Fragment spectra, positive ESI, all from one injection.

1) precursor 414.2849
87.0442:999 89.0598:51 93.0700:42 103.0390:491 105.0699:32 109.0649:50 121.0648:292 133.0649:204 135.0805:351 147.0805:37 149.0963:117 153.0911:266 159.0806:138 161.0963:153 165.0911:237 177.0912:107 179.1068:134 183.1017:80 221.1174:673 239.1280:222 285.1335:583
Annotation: Ion C22H40NO6+, likely [M+NH4]+ of C22H36O6; structure open. Estimated probability 0.87. RT = 629 s.
Structure candidates for C22H36O6 [M+NH4]+, most likely first: CC(C)(C)CC(C)(C)c1ccc(OCCOCCOCCOCC(=O)O)cc1 (in silico) (11%); 2-[2-[2-[2-(4-octylphenoxy)ethoxy]ethoxy]ethoxy]acetic acid, CCCCCCCCc1ccc(OCCOCCOCCOCC(=O)O)cc1 (8%); CCCCCC(C)(C)c1ccc(OCCOCCOCCOCC(=O)O)cc1 (5%); something else (76%)
Assigned peaks: 285.1335: C14H21O6+; 239.1280: C13H19O4+; 221.1174: C13H17O3+; 183.1017: C10H15O3+; 179.1068: C11H15O2+; 177.0912: C11H13O2+; 165.0911: C10H13O2+; 161.0963: C11H13O+; 159.0806: C11H11O+; 153.0911: C9H13O2+; 149.0963: C10H13O+; 135.0805: C9H11O+; 133.0649: C9H9O+; 121.0648: C8H9O+; 109.0649: C7H9O+; 103.0390: C4H7O3+; 93.0700: C7H9+; 87.0442: C4H7O2+

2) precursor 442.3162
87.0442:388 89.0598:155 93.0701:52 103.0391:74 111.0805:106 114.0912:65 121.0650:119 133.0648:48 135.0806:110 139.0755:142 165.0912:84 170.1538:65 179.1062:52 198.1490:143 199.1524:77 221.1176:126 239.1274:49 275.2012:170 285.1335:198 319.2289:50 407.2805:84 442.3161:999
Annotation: Best ion formula, uncertain: C24H44NO6+. Estimated probability 0.54. RT = 629 s.
Structure candidates for C24H40O6 [M+NH4]+, most likely first: 4,5-di-O-acetyl hygrophorone A14, CCCCCCCCCCCCCCC(OC(C)=O)C1(O)C(=O)C=CC1OC(C)=O (19%); something else (81%)
Assigned peaks: 442.3161: precursor; 407.2805: C24H39O5+ (loss of H2O + NH3); 285.1335: C14H21O6+; 239.1274: C13H19O4+; 221.1176: C13H17O3+; 198.1490: C11H20NO2+; 179.1062: C11H15O2+; 170.1538: C10H20NO+; 165.0912: C10H13O2+; 139.0755: C8H11O2+; 135.0806: C9H11O+; 133.0648: C9H9O+; 121.0650: C8H9O+; 114.0912: C6H12NO+; 111.0805: C7H11O+; 103.0391: C4H7O3+; 93.0701: C7H9+; 87.0442: C4H7O2+

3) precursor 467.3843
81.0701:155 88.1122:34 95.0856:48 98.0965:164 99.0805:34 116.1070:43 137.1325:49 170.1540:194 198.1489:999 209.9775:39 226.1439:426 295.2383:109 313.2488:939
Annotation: Best ion formula, uncertain: C27H51N2O4+. Estimated probability 0.67. RT = 629 s.
Assigned peaks: 313.2488: C17H33N2O3+; 295.2383: C17H31N2O2+; 226.1439: C12H20NO3+; 198.1489: C11H20NO2+; 170.1540: C10H20NO+; 137.1325: C10H17+; 116.1070: C6H14NO+; 98.0965: C6H12N+; 95.0856: C7H11+; 81.0701: C6H9+

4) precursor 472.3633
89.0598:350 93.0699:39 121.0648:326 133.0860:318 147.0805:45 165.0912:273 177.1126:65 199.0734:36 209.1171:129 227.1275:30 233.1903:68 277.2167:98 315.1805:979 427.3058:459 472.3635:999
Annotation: Ion C26H50NO6+, likely [M+NH4]+ of C26H46O6; structure open. Class: Benzene and substituted derivatives. Estimated probability 0.85. RT = 630 s.
Structure candidates for C26H46O6 [M+NH4]+, most likely first: CCOCCOCCOCCOCCOCCOc1ccc(C(C)(C)CC(C)(C)C)cc1 (12%); CCCCCCCC(C)(C)c1ccc(OCCOCCOCCOCCOCCO)cc1 (in silico) (3%); something else (85%)
Assigned peaks: 472.3635: precursor; 427.3058: C24H43O6+ (loss of C2H7N); 315.1805: C16H27O6+; 233.1903: C16H25O+; 209.1171: C12H17O3+; 165.0912: C10H13O2+; 147.0805: C10H11O+; 121.0648: C8H9O+; 93.0699: C7H9+

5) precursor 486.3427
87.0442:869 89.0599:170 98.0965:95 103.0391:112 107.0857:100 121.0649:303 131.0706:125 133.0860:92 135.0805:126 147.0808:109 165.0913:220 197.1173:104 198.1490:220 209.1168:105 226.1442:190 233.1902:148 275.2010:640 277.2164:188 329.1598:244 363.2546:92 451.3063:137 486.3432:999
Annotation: Best ion formula, uncertain: C26H48NO7+. This scan alone may not settle the call. Estimated probability 0.80. RT = 630 s.
Assigned peaks: 486.3432: precursor; 451.3063: C26H43O6+ (loss of H2O + NH3); 329.1598: C16H25O7+; 277.2164: C18H29O2+; 233.1902: C16H25O+; 226.1442: C12H20NO3+; 209.1168: C12H17O3+; 198.1490: C11H20NO2+; 197.1173: C11H17O3+; 165.0913: C10H13O2+; 147.0808: C10H11O+; 135.0805: C9H11O+; 131.0706: C6H11O3+; 121.0649: C8H9O+; 107.0857: C8H11+; 103.0391: C4H7O3+; 87.0442: C4H7O2+

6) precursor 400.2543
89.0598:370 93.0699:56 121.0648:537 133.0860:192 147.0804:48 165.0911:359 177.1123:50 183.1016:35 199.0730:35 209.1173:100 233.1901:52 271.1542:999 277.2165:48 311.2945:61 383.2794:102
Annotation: Best ion formula, uncertain: C18H40O7P+. What was isolated is the M+1 isotope of that ion. Estimated probability 0.75. RT = 631 s

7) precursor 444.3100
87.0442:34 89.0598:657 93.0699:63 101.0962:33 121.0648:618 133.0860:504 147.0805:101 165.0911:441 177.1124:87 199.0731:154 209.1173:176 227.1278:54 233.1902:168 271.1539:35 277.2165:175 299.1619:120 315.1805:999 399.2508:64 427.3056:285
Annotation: Best ion formula, uncertain: C20H47NO7P+. This scan alone may not settle the call. Estimated probability 0.78. RT = 631 s.
Assigned peaks: 399.2508: C18H40O7P+ (loss of C2H7N); 299.1619: C12H28O6P+; 277.2165: C18H29O2+; 233.1902: C16H25O+; 227.1278: C12H19O4+; 209.1173: C12H17O3+; 199.0731: C6H16O5P+; 177.1124: C8H17O4+; 165.0911: C10H13O2+; 147.0805: C10H11O+; 133.0860: C6H13O3+; 121.0648: C8H9O+; 93.0699: C7H9+; 89.0598: C4H9O2+

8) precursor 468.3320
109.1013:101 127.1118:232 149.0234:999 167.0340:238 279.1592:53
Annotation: Best ion formula, uncertain: C26H46NO6+. Estimated probability 0.69. RT = 631 s.
Assigned peaks: 279.1592: C16H23O4+; 167.0340: C8H7O4+; 149.0234: C8H5O3+; 127.1118: C8H15O+; 109.1013: C8H13+

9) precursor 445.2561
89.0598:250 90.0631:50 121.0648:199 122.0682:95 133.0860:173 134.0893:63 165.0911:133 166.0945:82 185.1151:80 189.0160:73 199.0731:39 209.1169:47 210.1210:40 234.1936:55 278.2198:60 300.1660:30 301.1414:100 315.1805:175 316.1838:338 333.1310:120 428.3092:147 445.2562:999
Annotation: Ion C24H38NaO6+, likely [M+Na]+ of C24H38O6; structure open. Estimated probability 0.75. RT = 632 s.
Assigned peaks: 445.2562: precursor; 333.1310: C16H22NaO6+; 315.1805: C16H27O6+; 301.1414: C16H22NaO4+; 209.1169: C12H17O3+; 199.0731: C11H12NaO2+; 189.0160: C8H6NaO4+; 185.1151: C8H18NaO3+; 165.0911: C10H13O2+; 121.0648: C8H9O+

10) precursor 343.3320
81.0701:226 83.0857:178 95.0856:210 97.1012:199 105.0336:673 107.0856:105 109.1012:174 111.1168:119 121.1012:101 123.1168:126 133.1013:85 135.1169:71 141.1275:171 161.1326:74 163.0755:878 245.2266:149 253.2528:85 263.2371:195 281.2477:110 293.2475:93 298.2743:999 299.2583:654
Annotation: Mass differences fit C2H7N to 298.2743. Small ions: 141.1275 C9H17O+, 135.1169 C10H15+, 133.1013 C10H13+, 123.1168 C9H15+, 121.1012 C9H13+, 111.1168 C8H15+, 109.1012 C8H13+, 107.0856 C8H11+, 97.1012 C7H13+, 95.0856 C7H11+, 83.0857 C6H11+, 81.0701 C6H9+. Tentative formulas, best first: C20H43N2O2+ (score 0.28, explains 76%). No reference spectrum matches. RT = 633 s

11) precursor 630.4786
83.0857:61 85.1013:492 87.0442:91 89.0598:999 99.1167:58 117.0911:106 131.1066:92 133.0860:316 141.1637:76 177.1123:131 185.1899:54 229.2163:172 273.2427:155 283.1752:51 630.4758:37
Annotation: Tentatively CCCCCCCCCCCOCCOCCOCCOCCOCCOCCOCCOCCOCCOCCO or a related isomer (C31H64O11, [M+NH4]+). Class: Organooxygen compounds. Estimated probability 0.52. RT = 633 s.
Assigned peaks: 630.4758: precursor; 283.1752: C12H27O7+; 273.2427: C16H33O3+; 229.2163: C14H29O2+; 185.1899: C12H25O+; 177.1123: C8H17O4+; 141.1637: C10H21+; 133.0860: C6H13O3+; 131.1066: C7H15O2+; 117.0911: C6H13O2+; 99.1167: C7H15+; 89.0598: C4H9O2+; 87.0442: C4H7O2+; 85.1013: C6H13+; 83.0857: C6H11+

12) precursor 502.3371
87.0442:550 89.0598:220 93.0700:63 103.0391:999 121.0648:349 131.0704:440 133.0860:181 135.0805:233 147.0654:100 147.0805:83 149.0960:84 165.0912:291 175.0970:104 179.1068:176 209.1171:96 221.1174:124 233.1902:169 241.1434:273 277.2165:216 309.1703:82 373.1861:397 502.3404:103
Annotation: [M+NH4]+ of C26H44O8; best candidate, uncertain: CC(C)(C)CC(C)(C)c1ccc(OCCOCCOCCOCCOCCOCC(=O)O)cc1. Estimated probability 0.59. RT = 634 s.
Structure candidates for C26H44O8 [M+NH4]+, most likely first: CC(C)(C)CC(C)(C)c1ccc(OCCOCCOCCOCCOCCOCC(=O)O)cc1 (59%); CCCCCCCCc1ccc(OCCOCCOCCOCCOCCOCC(=O)O)cc1 (12%); CCCCCC(C)(C)c1ccc(OCCOCCOCCOCCOCCOCC(=O)O)cc1 (3%); something else (26%)
Assigned peaks: 502.3404: precursor; 373.1861: C18H29O8+; 277.2165: C18H29O2+; 241.1434: C13H21O4+; 233.1902: C16H25O+; 221.1174: C13H17O3+; 209.1171: C12H17O3+; 179.1068: C11H15O2+; 175.0970: C8H15O4+; 165.0912: C10H13O2+; 149.0960: C10H13O+; 147.0805: C10H11O+; 147.0654: C6H11O4+; 135.0805: C9H11O+; 133.0860: C6H13O3+; 131.0704: C6H11O3+; 121.0648: C8H9O+; 103.0391: C4H7O3+; 93.0700: C7H9+; 89.0598: C4H9O2+; 87.0442: C4H7O2+

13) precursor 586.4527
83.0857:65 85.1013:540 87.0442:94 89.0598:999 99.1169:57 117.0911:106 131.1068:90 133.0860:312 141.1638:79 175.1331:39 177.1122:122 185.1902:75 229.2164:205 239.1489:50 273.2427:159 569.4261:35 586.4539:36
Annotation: Tentatively CCCCCCCCCCCOCCOCCOCCOCCOCCOCCOCCOCCOCCO or a related isomer (C29H60O10, [M+NH4]+). Class: Organooxygen compounds. Estimated probability 0.51. RT = 634 s.
Assigned peaks: 586.4539: precursor; 273.2427: C16H33O3+; 239.1489: C10H23O6+; 229.2164: C14H29O2+; 185.1902: C12H25O+; 177.1122: C8H17O4+; 141.1638: C10H21+; 133.0860: C6H13O3+; 131.1068: C7H15O2+; 117.0911: C6H13O2+; 99.1169: C7H15+; 89.0598: C4H9O2+; 87.0442: C4H7O2+; 85.1013: C6H13+; 83.0857: C6H11+

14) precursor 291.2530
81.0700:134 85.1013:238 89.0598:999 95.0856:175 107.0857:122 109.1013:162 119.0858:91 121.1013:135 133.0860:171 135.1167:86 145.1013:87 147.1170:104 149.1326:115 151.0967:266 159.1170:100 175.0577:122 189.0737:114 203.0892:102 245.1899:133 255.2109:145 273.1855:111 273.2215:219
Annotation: Ion C16H35O4+, likely [M+H]+ of C16H34O4; structure open. This scan alone may not settle the call. Estimated probability 0.87. RT = 634 s.
Structure candidates for C16H34O4 [M+H]+, most likely first: 2-[2-(2-decoxyethoxy)ethoxy]ethanol, CCCCCCCCCCOCCOCCOCCO (36%); 2-[2-[2-(3-methylnonoxy)ethoxy]ethoxy]ethanol, CCCCCCC(C)CCOCCOCCOCCO (3%); something else (61%)
Assigned peaks: 151.0967: C6H15O4+; 149.1326: C11H17+; 147.1170: C11H15+; 135.1167: C10H15+; 121.1013: C9H13+; 119.0858: C9H11+; 109.1013: C8H13+; 107.0857: C8H11+; 95.0856: C7H11+; 85.1013: C6H13+; 81.0700: C6H9+

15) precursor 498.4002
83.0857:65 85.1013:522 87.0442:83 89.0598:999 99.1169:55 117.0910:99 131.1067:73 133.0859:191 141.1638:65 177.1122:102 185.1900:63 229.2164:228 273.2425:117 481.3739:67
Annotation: Tentatively CCCCCCCCCCCOCCOCCOCCOCCOCCOCCOCCO or a related isomer (C25H52O8, [M+NH4]+). Class: Organooxygen compounds. Estimated probability 0.51. RT = 635 s.
Assigned peaks: 481.3739: C25H53O8+ (loss of NH3); 273.2425: C16H33O3+; 229.2164: C14H29O2+; 185.1900: C12H25O+; 177.1122: C8H17O4+; 141.1638: C10H21+; 133.0859: C6H13O3+; 131.1067: C7H15O2+; 117.0910: C6H13O2+; 99.1169: C7H15+; 89.0598: C4H9O2+; 87.0442: C4H7O2+; 85.1013: C6H13+; 83.0857: C6H11+

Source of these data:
Source given for the study: environmental samples
Instrument: Q Exactive
Study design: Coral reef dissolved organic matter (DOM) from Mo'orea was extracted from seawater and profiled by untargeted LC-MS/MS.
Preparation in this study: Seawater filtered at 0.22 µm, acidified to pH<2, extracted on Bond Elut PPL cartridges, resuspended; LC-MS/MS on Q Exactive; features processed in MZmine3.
Material: seawater DOM (PPL extract)
Method: Q Exactive LC-MS/MS, PPL extract
Setting: coral reef, Mo'orea
Data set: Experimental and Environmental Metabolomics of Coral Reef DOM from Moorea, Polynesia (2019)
